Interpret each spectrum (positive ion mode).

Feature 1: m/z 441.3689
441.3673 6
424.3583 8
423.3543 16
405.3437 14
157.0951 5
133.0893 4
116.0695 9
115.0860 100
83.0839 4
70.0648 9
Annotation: [M+H]+ of C25H48N2O4; best candidate, uncertain: 2,5-bis(decanoylamino)pentanoic acid, CCCCCCCCCC(=O)NCCCC(NC(=O)CCCCCCCCC)C(=O)O. This scan alone may not settle the call. RT 1.6 min.
Chance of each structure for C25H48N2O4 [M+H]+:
  0.66 2,5-bis(decanoylamino)pentanoic acid, CCCCCCCCCC(=O)NCCCC(NC(=O)CCCCCCCCC)C(=O)O
  0.34 something else

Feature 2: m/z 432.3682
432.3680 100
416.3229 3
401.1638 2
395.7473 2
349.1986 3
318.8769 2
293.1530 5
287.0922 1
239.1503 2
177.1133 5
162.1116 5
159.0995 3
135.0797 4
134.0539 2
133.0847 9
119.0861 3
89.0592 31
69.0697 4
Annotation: Ion formula probably C24H50NO5+. This scan alone may not settle the call. RT 2.2 min.

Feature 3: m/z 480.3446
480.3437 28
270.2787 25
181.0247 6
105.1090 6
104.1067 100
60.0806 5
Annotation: Probably LPC O-16:1, C24H50NO6P, as [M+H]+. RT 3.2 min.

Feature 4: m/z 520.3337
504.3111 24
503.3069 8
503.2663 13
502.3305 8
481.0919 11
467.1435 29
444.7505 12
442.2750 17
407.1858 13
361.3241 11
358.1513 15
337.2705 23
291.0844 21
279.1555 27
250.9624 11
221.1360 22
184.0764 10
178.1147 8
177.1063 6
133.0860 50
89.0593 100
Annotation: Likely undecaethylene glycol, OCCOCCOCCOCCOCCOCCOCCOCCOCCOCCOCCO (C22H46O12, [M+NH4]+). RT 2.0 min.

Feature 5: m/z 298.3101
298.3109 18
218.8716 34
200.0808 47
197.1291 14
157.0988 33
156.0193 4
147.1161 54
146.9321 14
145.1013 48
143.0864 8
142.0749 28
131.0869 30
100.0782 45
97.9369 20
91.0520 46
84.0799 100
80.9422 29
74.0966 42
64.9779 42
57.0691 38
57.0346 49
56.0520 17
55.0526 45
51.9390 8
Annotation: Ion formula probably C19H40NO+. Much of the strong signal is not assigned to this ion. RT 2.1 min.

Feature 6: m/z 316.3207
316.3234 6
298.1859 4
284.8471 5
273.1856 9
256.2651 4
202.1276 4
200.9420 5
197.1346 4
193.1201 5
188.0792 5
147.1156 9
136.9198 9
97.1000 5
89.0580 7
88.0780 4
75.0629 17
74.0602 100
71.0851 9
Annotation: Ion formula probably C19H42NO2+. RT 2.9 min.
Chance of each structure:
  0.16 FA 19:0, CCCCCCCCCCCCCCCCCCC(=O)O as [M+NH4]+
  0.09 Methyl stearate, CCCCCCCCCCCCCCCCCC(=O)OC as [M+NH4]+
  0.06 1-O-hexadecyl-2-amino-glycerol, CCCCCCCCCCCCCCCCOCC(N)CO as [M+H]+
  0.69 something else

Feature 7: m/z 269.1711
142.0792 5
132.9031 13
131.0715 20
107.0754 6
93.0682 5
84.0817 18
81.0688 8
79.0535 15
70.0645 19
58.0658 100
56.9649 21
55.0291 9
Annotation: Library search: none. Formula: undetermined. Small ions: 70.0645 C4H8N+, 58.0658 C3H8N+, 55.0291 C2H3N2+. Often a marker: 70.0645 (proline immonium); isomers are possible. RT 1.9 min.

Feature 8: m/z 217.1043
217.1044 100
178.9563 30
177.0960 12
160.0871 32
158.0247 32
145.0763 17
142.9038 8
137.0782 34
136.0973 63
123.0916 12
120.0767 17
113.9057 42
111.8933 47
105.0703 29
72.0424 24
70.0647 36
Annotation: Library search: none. Formula: undetermined. Small ions: 123.0916 C7H11N2+, 105.0703 C8H9+, 70.0647 C4H8N+. Often a marker: 70.0647 (proline immonium); isomers are possible. RT 2.5 min.

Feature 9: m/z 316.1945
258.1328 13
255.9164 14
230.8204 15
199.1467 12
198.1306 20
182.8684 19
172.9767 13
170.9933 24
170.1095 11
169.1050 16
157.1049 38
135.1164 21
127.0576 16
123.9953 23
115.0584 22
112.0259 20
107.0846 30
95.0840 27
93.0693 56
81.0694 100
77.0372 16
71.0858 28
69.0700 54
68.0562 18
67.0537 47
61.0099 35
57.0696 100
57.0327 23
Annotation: Likely formula C16H29NO3S ([M+H]+, ion C16H30NO3S+). RT 1.7 min.

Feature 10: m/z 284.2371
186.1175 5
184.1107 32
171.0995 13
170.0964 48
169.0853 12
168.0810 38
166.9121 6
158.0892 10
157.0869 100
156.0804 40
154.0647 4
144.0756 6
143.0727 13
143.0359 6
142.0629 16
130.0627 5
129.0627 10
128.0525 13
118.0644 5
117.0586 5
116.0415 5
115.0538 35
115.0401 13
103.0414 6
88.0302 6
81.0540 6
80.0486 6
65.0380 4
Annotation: Likely formula C20H29N ([M+H]+, ion C20H30N+). Much of the strong signal is not assigned to this ion. RT 1.4 min.

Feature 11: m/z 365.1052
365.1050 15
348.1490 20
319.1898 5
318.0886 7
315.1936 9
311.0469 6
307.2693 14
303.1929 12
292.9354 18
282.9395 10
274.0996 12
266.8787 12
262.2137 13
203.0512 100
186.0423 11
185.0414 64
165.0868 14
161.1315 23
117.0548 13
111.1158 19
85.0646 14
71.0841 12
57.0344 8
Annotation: Ion formula C12H22NaO11+; adduct and structure open. This scan alone may not settle the call. RT 2.1 min.

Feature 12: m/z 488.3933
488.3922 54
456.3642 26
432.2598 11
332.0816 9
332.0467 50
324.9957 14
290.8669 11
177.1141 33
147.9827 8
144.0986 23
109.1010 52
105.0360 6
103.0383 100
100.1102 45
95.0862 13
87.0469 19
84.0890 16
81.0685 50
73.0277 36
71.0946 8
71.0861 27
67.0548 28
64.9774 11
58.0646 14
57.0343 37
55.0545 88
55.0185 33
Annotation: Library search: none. Formula candidates: C27H54NO6+, score 0.35. Small ions: 109.1010 C8H13+, 103.0383 C4H7O3+, 73.0277 C3H5O2+, 57.0343 C3H5O+, 55.0545 C4H7+. RT 1.8 min.

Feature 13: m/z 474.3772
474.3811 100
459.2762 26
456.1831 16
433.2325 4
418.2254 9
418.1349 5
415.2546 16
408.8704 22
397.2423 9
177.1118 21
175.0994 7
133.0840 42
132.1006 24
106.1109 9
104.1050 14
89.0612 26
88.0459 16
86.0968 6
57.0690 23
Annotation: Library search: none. Formula: undetermined. Small ions: 86.0968 C5H12N+, 57.0690 C4H9+. RT 2.5 min.

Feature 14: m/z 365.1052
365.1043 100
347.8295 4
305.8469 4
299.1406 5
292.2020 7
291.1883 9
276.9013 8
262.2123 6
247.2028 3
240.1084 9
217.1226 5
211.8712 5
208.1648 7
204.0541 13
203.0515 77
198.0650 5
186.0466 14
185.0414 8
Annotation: Likely formula C12H22O11 ([M+Na]+, ion C12H22NaO11+). RT 2.5 min.

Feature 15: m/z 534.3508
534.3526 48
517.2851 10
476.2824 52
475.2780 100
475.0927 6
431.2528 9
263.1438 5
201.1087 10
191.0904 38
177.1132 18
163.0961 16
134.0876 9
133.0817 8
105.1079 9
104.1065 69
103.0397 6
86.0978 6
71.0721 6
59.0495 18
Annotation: Ion formula probably C25H54NNaO7P+. This scan alone may not settle the call. RT 2.3 min.
Chance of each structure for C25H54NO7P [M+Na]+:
  0.24 1-O-(2-methoxyhexadecyl)-glycerol-3-phosphocholine, CCCCCCCCCCCCCCC(COCC(O)COP(=O)([O-])OCC[N+](C)(C)C)OC
  0.76 something else

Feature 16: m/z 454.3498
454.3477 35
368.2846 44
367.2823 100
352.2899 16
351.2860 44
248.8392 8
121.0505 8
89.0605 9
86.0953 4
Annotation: Ion formula probably C24H49NNaO5+. Another ion of the same compound would help confirm this. RT 2.2 min.

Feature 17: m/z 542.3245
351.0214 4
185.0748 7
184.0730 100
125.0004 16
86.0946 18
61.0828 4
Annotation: Ion formula C28H49NO7P+; adduct and structure open. RT 1.2 min.

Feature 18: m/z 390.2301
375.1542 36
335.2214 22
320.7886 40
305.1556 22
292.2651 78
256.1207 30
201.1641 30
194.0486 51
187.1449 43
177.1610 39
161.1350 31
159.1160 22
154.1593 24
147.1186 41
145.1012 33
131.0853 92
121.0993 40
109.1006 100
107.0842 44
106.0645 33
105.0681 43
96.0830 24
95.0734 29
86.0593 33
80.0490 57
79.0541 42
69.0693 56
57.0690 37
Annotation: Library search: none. Formula: undetermined. Small ions: 131.0853 C10H11+, 109.1006 C8H13+, 80.0490 C5H6N+, 79.0541 C6H7+, 69.0693 C5H9+. RT 1.5 min.

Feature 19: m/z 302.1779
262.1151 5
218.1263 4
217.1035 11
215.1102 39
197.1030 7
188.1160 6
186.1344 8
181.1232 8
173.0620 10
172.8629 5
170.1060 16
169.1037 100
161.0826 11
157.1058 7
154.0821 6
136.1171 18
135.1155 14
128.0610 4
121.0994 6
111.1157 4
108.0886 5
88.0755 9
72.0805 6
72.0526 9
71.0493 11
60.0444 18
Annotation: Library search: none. Formula candidates: C15H28NO3S+, score 0.91. Top candidate: [M+H]+ of C15H27NO3S. Small ions: 88.0755 C4H10NO+, 72.0805 C4H10N+, 71.0493 C4H7O+, 60.0444 C2H6NO+. RT 1.3 min.

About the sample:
Sample origin: Tunicata
Acquired on: 6545 Q-TOF LC/MS
Preparation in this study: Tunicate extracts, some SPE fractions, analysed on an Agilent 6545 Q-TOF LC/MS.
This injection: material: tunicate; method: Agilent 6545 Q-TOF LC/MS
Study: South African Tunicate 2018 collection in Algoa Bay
